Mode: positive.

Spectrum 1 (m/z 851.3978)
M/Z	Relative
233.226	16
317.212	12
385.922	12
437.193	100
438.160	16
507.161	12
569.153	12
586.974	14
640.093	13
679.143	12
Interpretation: Best ion formula, uncertain: C48H60NaO12+. A better scan would help confirm this. Estimated probability 0.77. Retention 5.5 min.
Peak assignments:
507.161: C26H28NaO9+
317.212: C20H29O3+
233.226: C17H29+

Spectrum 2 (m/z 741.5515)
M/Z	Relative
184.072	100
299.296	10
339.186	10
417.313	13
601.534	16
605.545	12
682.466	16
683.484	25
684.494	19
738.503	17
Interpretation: A weak lead: SM 36:4;O3, C41H77N2O7P, [M+H]+. Estimated probability 0.57. Retention 8.1 min.
Peak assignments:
684.494: C38H71NO7P+ (loss of C3H7N)
683.484: C38H70NO7P+•
299.296: C19H39O2+
184.072: C5H15NO4P+

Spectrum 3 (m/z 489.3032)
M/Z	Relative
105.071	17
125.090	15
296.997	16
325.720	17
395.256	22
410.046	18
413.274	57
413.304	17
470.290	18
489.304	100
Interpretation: Not annotated. Retention 4.7 min.

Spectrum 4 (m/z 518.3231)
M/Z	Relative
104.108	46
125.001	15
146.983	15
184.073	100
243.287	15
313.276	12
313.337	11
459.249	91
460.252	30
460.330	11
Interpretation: Best ion formula, uncertain: C24H50NNaO7P+. Class: Glycerophospholipids. Estimated probability 0.69. Retention 6.3 min.
Peak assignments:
459.249: C21H41NaO7P+ (loss of C3H9N)
313.276: C22H35N+•

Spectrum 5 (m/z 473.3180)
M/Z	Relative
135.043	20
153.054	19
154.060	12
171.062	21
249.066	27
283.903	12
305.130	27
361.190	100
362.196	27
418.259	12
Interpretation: Best ion formula, uncertain: C31H41N2O2+. A better scan would help confirm this. Retention 8.7 min.

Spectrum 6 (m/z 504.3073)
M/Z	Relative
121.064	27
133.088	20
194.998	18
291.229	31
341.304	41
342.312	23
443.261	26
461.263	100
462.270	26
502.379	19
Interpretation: A weak lead: LPE 18:0, C23H48NO7P, [M+Na]+. Retention 6.8 min.

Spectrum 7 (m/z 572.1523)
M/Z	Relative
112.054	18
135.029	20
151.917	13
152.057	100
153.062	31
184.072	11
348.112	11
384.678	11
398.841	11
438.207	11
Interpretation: Best ion formula, uncertain: C20H27N7O11P+. A better scan would help confirm this. Estimated probability 0.67. Retention 2.5 min.
Chance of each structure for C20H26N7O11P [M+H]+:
Cc1cn(C2CC(OP(=O)(O)OCC3OC(n4cnc5c(=O)[nH]c(N)nc54)CC3O)C(CO)O2)c(=O)[nH]c1=O, p=0.24
Cc1cn(C2CC(CO)C(OP(=O)(O)OCC3OC(n4cnc5c(=O)[nH]c(N)nc54)CC3O)O2)c(=O)[nH]c1=O, p=0.04
Cc1c2n(c(=O)[nH]c1=O)COC(CO)(COP(=O)(O)OC1CC(n3cnc4c(=O)[nH]c(N)nc43)OC1CO)C2, p=0.03
something else, p=0.69

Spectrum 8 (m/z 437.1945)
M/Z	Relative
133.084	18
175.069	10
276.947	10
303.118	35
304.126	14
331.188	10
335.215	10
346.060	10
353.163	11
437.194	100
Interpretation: Best ion formula, uncertain: C24H30NaO6+. A better scan would help confirm this. Retention 5.8 min.

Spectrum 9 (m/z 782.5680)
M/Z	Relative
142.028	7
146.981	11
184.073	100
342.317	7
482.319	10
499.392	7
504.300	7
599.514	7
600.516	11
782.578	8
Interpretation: Probably PC 36:4, C44H80NO8P, as [M+H]+. Estimated probability 0.74. Retention 6.7 min.
Peak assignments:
599.514: C36H72O4P+
499.392: C29H56O4P+
342.317: C24H40N+
184.073: C5H15NO4P+

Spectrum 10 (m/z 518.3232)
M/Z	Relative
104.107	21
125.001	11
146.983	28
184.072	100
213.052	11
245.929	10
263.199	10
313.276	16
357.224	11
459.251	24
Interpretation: Best ion formula, uncertain: C24H50NNaO7P+. Class: Glycerophospholipids. A better scan would help confirm this. Estimated probability 0.87. Retention 6.3 min.
Peak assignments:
313.276: C22H35N+•
146.983: C2H5NaO4P+
104.107: C5H14NO+

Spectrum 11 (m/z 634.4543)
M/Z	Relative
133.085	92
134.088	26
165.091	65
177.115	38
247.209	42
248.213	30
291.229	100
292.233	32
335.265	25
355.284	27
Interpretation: Best ion formula, uncertain: C33H64NO10+. Retention 6.7 min.

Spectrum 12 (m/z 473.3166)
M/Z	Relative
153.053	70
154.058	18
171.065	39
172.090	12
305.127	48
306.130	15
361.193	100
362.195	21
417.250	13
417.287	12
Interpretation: Best ion formula, uncertain: C31H41N2O2+. Retention 8.9 min.

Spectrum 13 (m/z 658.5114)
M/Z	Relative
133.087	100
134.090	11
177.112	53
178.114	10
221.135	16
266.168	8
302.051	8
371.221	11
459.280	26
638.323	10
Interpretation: Ion C33H72NO11+, likely [M+NH4]+ of C33H68O11; structure open. Class: Organooxygen compounds. Estimated probability 0.74. Retention 7.1 min.
Peak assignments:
459.280: C20H43O11+
177.112: C8H17O4+
133.087: C6H13O3+
Chance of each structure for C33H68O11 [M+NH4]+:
C13-Alcohol-10-ethoxylate, CCCCCCCCCCCCCOCCOCCOCCOCCOCCOCCOCCOCCOCCOCCO, p=0.20
something else, p=0.80

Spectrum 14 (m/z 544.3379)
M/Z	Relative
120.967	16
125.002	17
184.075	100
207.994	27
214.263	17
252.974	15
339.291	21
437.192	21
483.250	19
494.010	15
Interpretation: Best ion formula, uncertain: C28H51NO7P+. A better scan would help confirm this. Retention 5.9 min.

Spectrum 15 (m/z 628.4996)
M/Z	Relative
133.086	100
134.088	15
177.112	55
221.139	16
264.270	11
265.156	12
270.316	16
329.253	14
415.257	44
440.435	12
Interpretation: Best ion formula, uncertain: C32H70NO10+. A better scan would help confirm this. Estimated probability 0.72. Retention 7.4 min.
Peak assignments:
270.316: C18H40N+
264.270: C18H34N+
221.139: C10H21O5+
177.112: C8H17O4+
133.086: C6H13O3+
Chance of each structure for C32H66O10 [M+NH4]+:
CCCCCCCCCCCCCCOCCOCCOCCOCCOCCOCCOCCOCCOCCO, p=0.28
CC(C)(C)OCCCCCCCCCCCCOCCOCCOCCOCCOCCOCCOCCOCCO, p=0.03
something else, p=0.69

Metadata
Source given for the study: Pseudomonas aeruginosa group
Mass spectrometer: maXis
Run details: material: sputum culture in artificial CF medium; setting: pH 6
Title: WinCF pH Experiments
Repository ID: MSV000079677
